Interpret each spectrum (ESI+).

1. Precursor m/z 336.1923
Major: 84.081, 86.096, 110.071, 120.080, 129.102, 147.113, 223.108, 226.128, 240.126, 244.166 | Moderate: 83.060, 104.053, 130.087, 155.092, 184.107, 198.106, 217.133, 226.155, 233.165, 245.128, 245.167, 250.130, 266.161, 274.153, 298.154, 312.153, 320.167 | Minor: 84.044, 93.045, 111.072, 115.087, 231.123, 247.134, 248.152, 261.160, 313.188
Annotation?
Tentatively Leu-Phe-Gly, CC(C)CC(N)C(=O)NC(Cc1ccccc1)C(=O)NCC(=O)O or a related isomer (C17H25N3O4, [M+H]+). Class: Polypeptides. This scan alone may not settle the call. Elutes at 130 s.
Peak formulas, by exact mass: 274.153: C15H20N3O2+; 261.160: C15H21N2O2+; 245.128: C14H17N2O2+; 240.126: C15H16N2O+•; 233.165: C14H21N2O+; 226.155: C11H20N3O2+; 223.108: C11H15N2O3+; 217.133: C13H17N2O+; 184.107: C8H14N3O2+; 147.113: C6H15N2O2+; 130.087: C6H12NO2+; 129.102: C6H13N2O+; 120.080: C8H10N+; 115.087: C5H11N2O+; 110.071: C5H8N3+; 93.045: C5H5N2+; 86.096: C5H12N+; 84.081: C5H10N+; 84.044: C4H6NO+; 83.060: C4H7N2+
Candidates for C17H25N3O4 [M+H]+, with the chance of each: Leu-Phe-Gly, CC(C)CC(N)C(=O)NC(Cc1ccccc1)C(=O)NCC(=O)O: 0.34; Ile-Phe-Gly, CCC(C)C(N)C(=O)NC(Cc1ccccc1)C(=O)NCC(=O)O: 0.06; something else: 0.60

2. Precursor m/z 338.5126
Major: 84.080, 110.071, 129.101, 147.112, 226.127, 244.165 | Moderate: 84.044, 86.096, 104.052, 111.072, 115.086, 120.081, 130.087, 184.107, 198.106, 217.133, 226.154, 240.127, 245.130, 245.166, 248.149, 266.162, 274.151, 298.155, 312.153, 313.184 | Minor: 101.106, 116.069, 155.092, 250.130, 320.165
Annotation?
Fragments with one fitting formula: 130.087 C6H12NO2+, 120.081 C8H10N+, 115.086 C5H11N2O+, 86.096 C5H12N+, 84.080 C5H10N+, 84.044 C4H6NO+. Possible markers: 120.081 (phenylalanine immonium), 84.080 (lysine or pipecolate immonium). Elutes at 131 s.

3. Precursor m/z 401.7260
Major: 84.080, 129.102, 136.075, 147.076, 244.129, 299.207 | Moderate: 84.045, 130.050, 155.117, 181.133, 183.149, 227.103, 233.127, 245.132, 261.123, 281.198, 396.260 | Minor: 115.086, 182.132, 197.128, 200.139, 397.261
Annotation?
Fragments with one fitting formula: 130.050 C5H8NO3+, 84.080 C5H10N+, 84.045 C4H6NO+. Possible markers: 84.080 (lysine or pipecolate immonium). Elutes at 132 s.

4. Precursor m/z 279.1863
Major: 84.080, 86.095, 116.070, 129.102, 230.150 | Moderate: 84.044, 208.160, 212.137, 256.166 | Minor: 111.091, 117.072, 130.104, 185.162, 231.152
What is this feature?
Ion formula probably C19H23N2+. This scan alone may not settle the call. Much of the strong signal is not assigned to this ion. Elutes at 132 s.

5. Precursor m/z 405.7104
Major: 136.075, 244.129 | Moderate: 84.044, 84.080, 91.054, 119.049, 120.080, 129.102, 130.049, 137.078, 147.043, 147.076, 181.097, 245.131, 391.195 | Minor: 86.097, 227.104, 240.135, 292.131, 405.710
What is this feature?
Fragments with one fitting formula: 130.049 C5H8NO3+, 129.102 C6H13N2O+, 120.080 C8H10N+, 91.054 C7H7+, 84.080 C5H10N+, 84.044 C4H6NO+. Elutes at 133 s.

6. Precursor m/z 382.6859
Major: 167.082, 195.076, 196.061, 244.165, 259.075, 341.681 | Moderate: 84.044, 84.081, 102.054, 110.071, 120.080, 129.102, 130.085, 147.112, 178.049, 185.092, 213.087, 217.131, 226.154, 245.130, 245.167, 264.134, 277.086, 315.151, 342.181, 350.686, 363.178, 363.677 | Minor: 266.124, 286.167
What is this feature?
Fragments with one fitting formula: 120.080 C8H10N+, 102.054 C4H8NO2+, 84.081 C5H10N+, 84.044 C4H6NO+. Elutes at 133 s.

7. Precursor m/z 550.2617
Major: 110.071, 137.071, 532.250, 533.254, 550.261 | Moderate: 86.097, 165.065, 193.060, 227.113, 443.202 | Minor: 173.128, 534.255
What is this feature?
Tentative formulas, best first: C23H40N3O12+ (score 0.11, explains 94%). Mass differences fit H2O to 532.250. Fragments with one fitting formula: 86.097 C5H12N+. Elutes at 133 s.

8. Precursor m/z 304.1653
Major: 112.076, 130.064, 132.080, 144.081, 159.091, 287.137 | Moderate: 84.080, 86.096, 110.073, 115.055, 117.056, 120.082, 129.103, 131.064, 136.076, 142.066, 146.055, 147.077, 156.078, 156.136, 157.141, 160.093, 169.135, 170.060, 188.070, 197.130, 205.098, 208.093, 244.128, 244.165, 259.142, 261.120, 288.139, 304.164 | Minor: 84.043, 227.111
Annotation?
Tentatively tryptophylvaline, CC(C)C(NC(=O)C(N)Cc1c[nH]c2ccccc12)C(=O)O or a related isomer (C16H21N3O3, [M+H]+). Class: Carboxylic acids and derivatives. Elutes at 134 s.
Peak formulas, by exact mass: 304.164: precursor; 287.137: C16H19N2O3+; 259.142: C15H19N2O2+; 205.098: C11H13N2O2+; 188.070: C11H10NO2+; 170.060: C11H8NO+; 159.091: C10H11N2+; 147.077: C5H11N2O3+; 146.055: C4H8N3O3+; 144.081: C10H10N+; 142.066: C10H8N+; 136.076: C8H10NO+; 132.080: C9H10N+; 130.064: C9H8N+; 129.103: C6H13N2O+; 117.056: C8H7N+•; 112.076: C6H10NO+; 86.096: C5H12N+; 84.080: C5H10N+; 84.043: C4H6NO+
Candidates for C16H21N3O3 [M+H]+, with the chance of each: tryptophylvaline, CC(C)C(NC(=O)C(N)Cc1c[nH]c2ccccc12)C(=O)O: 0.54; Val-trp, CC(C)C(N)C(=O)NC(Cc1c[nH]c2ccccc12)C(=O)O: 0.11; something else: 0.35

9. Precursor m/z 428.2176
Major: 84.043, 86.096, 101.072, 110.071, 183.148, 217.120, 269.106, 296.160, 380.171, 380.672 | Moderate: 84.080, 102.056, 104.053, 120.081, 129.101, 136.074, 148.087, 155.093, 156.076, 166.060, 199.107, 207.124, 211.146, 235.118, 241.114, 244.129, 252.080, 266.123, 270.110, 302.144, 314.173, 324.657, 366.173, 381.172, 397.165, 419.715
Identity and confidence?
Fragments with one fitting formula: 120.081 C8H10N+, 86.096 C5H12N+, 84.080 C5H10N+. Possible markers: 86.096 (leucine or isoleucine immonium), 84.080 (lysine or pipecolate immonium). Elutes at 136 s.

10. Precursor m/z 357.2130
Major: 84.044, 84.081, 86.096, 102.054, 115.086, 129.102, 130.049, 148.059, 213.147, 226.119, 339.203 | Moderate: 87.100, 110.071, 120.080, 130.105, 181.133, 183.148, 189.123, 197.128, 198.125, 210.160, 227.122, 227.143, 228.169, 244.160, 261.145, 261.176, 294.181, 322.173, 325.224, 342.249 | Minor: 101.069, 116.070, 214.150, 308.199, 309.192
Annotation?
C16H29N4O5+; most likely C16H28N4O5 as [M+H]+. No structure assigned. Elutes at 137 s.
Peak formulas, by exact mass: 339.203: C16H27N4O4+; 322.173: C16H24N3O4+; 309.192: C15H25N4O3+; 294.181: C15H24N3O3+; 261.145: C11H21N2O5+; 228.169: C11H22N3O2+; 226.119: C10H16N3O3+; 213.147: C12H21O3+; 198.125: C14H16N+; 197.128: C10H17N2O2+; 189.123: C8H17N2O3+; 183.148: C10H19N2O+; 181.133: C10H17N2O+; 148.059: C5H10NO4+; 130.049: C5H8NO3+; 129.102: C6H13N2O+; 120.080: C8H10N+; 116.070: C5H10NO2+; 115.086: C5H11N2O+; 110.071: C5H8N3+; 102.054: C4H8NO2+; 101.069: C4H9N2O+; 86.096: C5H12N+; 84.081: C5H10N+; 84.044: C4H6NO+

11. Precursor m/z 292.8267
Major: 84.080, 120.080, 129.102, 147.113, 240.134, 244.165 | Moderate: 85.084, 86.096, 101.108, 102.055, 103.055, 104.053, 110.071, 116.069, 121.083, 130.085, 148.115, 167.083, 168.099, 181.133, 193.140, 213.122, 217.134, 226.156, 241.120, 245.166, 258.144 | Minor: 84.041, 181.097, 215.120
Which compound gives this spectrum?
Fragments with one fitting formula: 86.096 C5H12N+, 84.080 C5H10N+. Possible markers: 84.080 (lysine or pipecolate immonium). Elutes at 137 s.

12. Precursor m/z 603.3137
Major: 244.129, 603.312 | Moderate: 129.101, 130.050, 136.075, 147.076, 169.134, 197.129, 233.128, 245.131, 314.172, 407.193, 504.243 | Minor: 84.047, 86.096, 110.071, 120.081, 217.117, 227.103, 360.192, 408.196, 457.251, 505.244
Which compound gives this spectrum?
Likely CC(C)C(N)C(=O)N1CCCC1C(=O)NC(Cc1ccc(O)cc1)C(=O)N1CCCC1C(=O)NC(CCC(N)=O)C(=O)O or a close isomer (C29H42N6O8, [M+H]+). Class: Polypeptides. Elutes at 137 s.
Peak formulas, by exact mass: 603.312: precursor; 505.244: C28H33N4O5+; 504.243: C24H34N5O7+; 244.129: C10H18N3O4+; 233.128: C13H17N2O2+; 217.117: C9H17N2O4+; 197.129: C10H17N2O2+; 169.134: C9H17N2O+; 147.076: C5H11N2O3+; 136.075: C8H10NO+; 130.050: C5H8NO3+; 129.101: C6H13N2O+; 120.081: C8H10N+; 110.071: C5H8N3+; 86.096: C5H12N+
Candidates for C29H42N6O8 [M+H]+, with the chance of each: CC(C)C(N)C(=O)N1CCCC1C(=O)NC(Cc1ccc(O)cc1)C(=O)N1CCCC1C(=O)NC(CCC(N)=O)C(=O)O: 0.75; something else: 0.25

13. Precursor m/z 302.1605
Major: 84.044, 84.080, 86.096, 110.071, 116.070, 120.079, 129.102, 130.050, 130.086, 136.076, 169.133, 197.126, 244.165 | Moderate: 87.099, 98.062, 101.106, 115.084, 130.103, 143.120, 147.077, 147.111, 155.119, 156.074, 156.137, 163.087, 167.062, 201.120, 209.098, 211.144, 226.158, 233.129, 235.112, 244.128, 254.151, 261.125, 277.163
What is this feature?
Tentative formulas, best first: C14H24NO6+ (score 0.50, explains 70%). Fragments with one fitting formula: 136.076 C8H10NO+, 130.050 C5H8NO3+, 116.070 C5H10NO2+, 86.096 C5H12N+, 84.080 C5H10N+, 84.044 C4H6NO+. Possible markers: 136.076 (tyrosine immonium), 86.096 (leucine or isoleucine immonium), 84.080 (lysine or pipecolate immonium). Elutes at 137 s.

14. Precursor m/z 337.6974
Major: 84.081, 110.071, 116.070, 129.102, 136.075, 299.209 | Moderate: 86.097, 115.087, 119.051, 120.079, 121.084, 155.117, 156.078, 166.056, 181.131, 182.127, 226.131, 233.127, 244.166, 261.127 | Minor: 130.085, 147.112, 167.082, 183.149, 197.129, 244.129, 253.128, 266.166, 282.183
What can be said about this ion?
Fragments with one fitting formula: 116.070 C5H10NO2+, 115.087 C5H11N2O+, 86.097 C5H12N+, 84.081 C5H10N+. Possible markers: 86.097 (leucine or isoleucine immonium), 84.081 (lysine or pipecolate immonium). Elutes at 138 s.

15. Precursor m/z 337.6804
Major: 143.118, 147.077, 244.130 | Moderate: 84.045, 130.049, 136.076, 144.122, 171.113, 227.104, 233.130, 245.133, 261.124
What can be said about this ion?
Fragments with one fitting formula: 130.049 C5H8NO3+, 84.045 C4H6NO+. Elutes at 140 s.

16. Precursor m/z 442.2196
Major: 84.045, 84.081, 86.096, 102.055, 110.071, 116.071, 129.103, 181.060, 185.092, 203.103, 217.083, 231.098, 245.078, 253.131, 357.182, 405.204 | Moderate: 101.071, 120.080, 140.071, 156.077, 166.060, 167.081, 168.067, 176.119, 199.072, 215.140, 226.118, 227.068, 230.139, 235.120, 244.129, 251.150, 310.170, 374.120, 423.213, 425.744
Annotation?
Fragments with one fitting formula: 140.071 C7H10NO2+, 129.103 C6H13N2O+, 120.080 C8H10N+, 116.071 C5H10NO2+, 102.055 C4H8NO2+, 101.071 C4H9N2O+, 86.096 C5H12N+, 84.081 C5H10N+, 84.045 C4H6NO+. Possible markers: 86.096 (leucine or isoleucine immonium), 84.081 (lysine or pipecolate immonium), 84.045 (glutamate or glutamine fragment). Elutes at 141 s.

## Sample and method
Organism listed for the study: Homo sapiens
Acquired on: maXis
Run details: extract: SPE, 100% methanol elution; setting: aerobic; material: culture supernatant; method: C18 reverse phase, positive ESI, maXis Impact HD; medium: tryptic soy broth; strain: Streptococcus sp. ACC21
Data set: HMP cultures full set
